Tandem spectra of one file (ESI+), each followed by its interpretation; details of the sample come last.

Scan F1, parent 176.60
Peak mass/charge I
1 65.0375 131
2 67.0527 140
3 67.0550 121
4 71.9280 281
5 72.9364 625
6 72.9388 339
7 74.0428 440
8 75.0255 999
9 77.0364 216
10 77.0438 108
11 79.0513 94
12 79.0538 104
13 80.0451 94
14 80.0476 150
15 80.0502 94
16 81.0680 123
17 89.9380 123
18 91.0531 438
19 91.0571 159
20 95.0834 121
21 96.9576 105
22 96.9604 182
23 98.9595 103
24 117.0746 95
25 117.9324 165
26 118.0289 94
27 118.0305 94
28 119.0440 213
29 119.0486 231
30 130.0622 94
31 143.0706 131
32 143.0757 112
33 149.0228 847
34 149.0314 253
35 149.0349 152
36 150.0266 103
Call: No formula scored well. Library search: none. Retention time: 290 s.

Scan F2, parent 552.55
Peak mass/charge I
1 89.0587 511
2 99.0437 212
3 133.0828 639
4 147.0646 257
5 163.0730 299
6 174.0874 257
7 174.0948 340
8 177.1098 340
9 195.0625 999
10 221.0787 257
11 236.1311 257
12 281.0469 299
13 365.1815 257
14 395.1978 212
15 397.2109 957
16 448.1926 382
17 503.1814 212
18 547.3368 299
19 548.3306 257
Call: Low-mass fragments fit 174.0874 C6H12N3O3+, 99.0437 C5H7O2+. No formula scored well. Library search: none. Retention time: 291 s.

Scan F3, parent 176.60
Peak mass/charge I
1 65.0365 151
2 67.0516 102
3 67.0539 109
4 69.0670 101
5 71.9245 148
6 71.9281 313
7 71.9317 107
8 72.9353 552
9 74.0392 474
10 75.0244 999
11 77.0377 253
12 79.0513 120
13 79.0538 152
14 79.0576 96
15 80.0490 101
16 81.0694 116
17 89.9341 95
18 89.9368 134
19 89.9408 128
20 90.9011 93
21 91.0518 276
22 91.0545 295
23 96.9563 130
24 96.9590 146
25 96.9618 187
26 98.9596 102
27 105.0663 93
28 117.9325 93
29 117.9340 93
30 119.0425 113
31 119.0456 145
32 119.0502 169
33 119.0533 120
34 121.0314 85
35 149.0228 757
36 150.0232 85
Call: No formula scored well. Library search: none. Retention time: 291 s.

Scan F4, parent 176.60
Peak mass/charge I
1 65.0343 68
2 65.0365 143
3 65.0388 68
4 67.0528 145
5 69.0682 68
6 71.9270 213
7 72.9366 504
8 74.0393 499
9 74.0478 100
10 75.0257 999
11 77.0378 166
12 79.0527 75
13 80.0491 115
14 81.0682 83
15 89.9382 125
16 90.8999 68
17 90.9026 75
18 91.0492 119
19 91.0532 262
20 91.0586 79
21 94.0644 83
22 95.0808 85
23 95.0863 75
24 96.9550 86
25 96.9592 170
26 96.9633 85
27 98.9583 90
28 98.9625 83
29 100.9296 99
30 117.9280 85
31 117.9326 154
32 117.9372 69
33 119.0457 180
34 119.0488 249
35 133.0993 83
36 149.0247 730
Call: No formula scored well. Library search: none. Retention time: 292 s.

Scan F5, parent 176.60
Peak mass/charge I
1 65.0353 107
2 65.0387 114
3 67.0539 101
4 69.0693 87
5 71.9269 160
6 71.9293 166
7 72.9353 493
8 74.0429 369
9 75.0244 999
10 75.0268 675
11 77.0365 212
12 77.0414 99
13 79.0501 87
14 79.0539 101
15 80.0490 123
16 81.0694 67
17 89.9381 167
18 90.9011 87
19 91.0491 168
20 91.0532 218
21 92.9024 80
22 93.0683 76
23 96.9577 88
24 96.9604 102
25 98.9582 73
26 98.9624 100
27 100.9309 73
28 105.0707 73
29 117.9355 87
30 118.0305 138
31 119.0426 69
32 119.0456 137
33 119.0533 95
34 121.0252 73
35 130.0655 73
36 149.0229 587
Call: No formula scored well. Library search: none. Retention time: 293 s.

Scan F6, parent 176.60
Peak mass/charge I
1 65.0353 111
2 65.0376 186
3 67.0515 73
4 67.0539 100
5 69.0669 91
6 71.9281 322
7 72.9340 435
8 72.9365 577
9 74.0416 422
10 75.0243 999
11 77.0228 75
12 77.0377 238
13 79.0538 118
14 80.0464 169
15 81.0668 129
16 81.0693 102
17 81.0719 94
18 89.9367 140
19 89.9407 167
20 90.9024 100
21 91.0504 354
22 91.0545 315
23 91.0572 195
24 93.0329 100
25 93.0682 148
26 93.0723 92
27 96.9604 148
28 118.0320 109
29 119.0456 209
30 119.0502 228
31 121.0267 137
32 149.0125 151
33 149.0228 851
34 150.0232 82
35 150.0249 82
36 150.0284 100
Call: No formula scored well. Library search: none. Retention time: 294 s.

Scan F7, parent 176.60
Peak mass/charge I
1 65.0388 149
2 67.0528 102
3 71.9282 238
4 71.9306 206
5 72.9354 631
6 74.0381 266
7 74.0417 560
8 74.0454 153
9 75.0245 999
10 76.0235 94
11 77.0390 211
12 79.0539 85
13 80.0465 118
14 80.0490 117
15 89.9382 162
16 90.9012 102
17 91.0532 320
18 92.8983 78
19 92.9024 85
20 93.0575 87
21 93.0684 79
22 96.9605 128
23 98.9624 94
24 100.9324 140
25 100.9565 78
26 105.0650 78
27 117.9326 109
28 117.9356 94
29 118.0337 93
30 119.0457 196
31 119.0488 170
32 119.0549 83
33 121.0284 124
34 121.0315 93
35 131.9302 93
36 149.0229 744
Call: No formula scored well. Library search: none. Retention time: 294 s.

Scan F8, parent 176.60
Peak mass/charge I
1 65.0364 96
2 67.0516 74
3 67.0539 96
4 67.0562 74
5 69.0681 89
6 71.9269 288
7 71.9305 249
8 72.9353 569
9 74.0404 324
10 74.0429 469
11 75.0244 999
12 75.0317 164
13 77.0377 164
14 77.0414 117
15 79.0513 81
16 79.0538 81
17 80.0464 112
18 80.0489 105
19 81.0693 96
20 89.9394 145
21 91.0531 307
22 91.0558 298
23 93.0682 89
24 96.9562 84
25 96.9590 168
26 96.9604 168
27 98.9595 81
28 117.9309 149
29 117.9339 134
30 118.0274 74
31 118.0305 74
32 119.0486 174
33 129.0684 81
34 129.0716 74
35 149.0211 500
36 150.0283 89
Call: No formula scored well. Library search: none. Retention time: 295 s.

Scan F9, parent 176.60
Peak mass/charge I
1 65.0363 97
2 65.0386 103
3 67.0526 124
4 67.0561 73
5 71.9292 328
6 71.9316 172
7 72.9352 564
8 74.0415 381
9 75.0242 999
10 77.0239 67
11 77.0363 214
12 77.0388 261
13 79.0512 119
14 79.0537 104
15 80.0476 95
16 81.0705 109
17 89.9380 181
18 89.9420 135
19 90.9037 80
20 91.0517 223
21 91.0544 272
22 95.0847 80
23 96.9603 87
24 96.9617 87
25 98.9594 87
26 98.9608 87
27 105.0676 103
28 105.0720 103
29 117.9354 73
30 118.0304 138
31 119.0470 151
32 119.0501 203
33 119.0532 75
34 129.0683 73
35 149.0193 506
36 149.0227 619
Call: No formula scored well. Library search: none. Retention time: 296 s.

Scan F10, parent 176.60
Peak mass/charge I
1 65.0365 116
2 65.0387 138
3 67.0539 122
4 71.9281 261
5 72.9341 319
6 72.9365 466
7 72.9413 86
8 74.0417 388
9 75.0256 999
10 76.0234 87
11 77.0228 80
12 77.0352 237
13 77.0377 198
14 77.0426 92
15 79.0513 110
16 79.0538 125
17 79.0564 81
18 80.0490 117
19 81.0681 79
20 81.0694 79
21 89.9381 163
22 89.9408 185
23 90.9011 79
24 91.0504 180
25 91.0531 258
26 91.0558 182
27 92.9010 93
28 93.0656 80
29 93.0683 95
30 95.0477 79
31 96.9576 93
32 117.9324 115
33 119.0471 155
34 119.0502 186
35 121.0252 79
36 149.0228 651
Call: No formula scored well. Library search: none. Retention time: 297 s.

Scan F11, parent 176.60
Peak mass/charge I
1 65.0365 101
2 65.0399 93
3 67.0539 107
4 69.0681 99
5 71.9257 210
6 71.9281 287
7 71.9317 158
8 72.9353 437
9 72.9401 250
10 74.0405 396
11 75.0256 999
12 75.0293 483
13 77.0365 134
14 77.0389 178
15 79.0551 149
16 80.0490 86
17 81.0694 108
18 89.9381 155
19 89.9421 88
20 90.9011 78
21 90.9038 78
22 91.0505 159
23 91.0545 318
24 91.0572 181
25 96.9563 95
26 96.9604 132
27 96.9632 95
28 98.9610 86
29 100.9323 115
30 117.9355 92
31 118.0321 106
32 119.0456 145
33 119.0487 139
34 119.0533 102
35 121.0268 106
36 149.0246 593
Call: No formula scored well. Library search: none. Retention time: 300 s.

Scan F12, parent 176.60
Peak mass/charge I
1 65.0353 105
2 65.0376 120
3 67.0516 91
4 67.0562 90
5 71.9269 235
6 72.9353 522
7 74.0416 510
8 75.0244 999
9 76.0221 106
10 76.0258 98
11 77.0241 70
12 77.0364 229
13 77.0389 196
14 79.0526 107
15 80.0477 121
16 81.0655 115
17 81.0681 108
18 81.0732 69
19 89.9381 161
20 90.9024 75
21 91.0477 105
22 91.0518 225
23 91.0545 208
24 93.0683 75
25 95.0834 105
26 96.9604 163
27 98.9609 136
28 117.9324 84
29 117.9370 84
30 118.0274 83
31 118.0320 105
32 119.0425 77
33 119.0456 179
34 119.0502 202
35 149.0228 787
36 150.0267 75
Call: No formula scored well. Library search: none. Retention time: 301 s.

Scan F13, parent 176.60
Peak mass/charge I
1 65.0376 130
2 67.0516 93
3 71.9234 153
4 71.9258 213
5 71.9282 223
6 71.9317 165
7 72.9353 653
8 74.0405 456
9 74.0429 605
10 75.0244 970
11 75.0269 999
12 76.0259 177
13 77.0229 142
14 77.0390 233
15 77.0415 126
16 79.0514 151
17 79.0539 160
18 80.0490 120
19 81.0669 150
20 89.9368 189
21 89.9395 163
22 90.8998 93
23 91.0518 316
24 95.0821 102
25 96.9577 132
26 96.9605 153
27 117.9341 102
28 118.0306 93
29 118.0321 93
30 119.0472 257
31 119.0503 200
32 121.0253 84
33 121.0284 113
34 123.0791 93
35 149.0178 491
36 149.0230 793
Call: No formula scored well. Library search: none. Retention time: 302 s.

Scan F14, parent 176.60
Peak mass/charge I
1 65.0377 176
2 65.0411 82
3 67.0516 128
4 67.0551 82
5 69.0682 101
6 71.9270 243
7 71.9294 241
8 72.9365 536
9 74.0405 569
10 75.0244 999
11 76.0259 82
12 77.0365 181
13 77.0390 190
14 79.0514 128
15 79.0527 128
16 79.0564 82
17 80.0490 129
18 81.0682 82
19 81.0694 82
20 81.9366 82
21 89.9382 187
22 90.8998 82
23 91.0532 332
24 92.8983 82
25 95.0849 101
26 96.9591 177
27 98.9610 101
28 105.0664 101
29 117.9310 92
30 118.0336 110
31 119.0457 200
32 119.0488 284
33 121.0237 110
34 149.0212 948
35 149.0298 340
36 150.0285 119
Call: No formula scored well. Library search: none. Retention time: 303 s.

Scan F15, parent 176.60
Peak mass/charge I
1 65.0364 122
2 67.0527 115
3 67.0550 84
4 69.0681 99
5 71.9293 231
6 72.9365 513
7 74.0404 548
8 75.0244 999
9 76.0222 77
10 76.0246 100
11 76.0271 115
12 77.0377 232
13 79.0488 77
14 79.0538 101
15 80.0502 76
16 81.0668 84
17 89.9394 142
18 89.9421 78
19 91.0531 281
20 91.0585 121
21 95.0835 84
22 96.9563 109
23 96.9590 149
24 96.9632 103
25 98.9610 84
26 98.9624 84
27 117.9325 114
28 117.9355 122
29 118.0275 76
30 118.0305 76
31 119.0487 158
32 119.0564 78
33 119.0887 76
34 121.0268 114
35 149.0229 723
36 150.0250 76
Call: No formula scored well. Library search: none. Retention time: 304 s.

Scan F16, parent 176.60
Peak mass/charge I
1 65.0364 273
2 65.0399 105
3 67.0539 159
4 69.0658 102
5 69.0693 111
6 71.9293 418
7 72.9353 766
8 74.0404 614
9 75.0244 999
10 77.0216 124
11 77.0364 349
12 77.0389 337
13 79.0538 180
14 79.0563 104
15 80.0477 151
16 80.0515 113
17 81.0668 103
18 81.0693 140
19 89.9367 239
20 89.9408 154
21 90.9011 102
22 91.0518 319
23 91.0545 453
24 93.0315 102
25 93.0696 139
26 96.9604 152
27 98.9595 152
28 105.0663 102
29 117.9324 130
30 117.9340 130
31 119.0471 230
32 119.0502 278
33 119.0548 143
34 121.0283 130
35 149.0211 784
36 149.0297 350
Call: No formula scored well. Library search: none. Retention time: 306 s.

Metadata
Species named by the depositors: Water
Material: river water passive sampler extract
Method: in-house method, reversed-phase LC-HRMS
Repository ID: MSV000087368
